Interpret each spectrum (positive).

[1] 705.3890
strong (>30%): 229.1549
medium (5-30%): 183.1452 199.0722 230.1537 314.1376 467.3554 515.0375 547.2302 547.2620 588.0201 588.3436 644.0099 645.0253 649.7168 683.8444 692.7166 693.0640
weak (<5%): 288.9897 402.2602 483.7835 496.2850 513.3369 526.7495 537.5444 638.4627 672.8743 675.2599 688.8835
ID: Ranked ion formulas (unconfirmed): C44H53N2O6+ (44% of fragment height). RT 207 s.

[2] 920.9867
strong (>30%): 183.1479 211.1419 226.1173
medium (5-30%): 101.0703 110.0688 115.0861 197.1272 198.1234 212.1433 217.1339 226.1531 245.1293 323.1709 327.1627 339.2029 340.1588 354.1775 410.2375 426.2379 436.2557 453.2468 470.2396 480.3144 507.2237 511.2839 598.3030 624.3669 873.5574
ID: Fragments with one fitting formula: 115.0861 C5H11N2O+, 101.0703 C4H9N2O+. RT 299 s.

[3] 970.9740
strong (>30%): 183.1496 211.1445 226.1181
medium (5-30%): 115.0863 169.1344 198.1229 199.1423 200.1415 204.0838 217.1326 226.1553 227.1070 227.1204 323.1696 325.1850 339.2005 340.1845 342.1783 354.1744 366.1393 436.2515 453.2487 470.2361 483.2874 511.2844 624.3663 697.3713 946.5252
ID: Fragments with one fitting formula: 169.1344 C9H17N2O+, 115.0863 C5H11N2O+. RT 299 s.

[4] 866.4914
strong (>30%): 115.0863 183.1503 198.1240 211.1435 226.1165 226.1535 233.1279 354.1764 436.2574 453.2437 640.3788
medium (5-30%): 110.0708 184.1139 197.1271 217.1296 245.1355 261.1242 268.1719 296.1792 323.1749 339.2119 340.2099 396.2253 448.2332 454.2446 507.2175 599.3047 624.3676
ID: Fragments with one fitting formula: 115.0863 C5H11N2O+, 110.0708 C5H8N3+. Often a marker: 110.0708 (histidine immonium); isomers are possible. RT 305 s.

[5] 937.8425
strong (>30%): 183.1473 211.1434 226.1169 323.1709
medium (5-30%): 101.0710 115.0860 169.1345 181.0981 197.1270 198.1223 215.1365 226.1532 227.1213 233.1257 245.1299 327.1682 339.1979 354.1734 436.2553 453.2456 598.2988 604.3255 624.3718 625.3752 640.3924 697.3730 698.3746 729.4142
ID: Fragments with one fitting formula: 115.0860 C5H11N2O+, 101.0710 C4H9N2O+. RT 307 s.

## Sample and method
Organism or sample type: Homo sapiens
Instrument: maXis
Sample: material: breast milk; clinical group: healthy; method: positive ESI, C18 RP-UPLC, maXis Impact, 10 uL injection; extract: methanol-water (4:1)
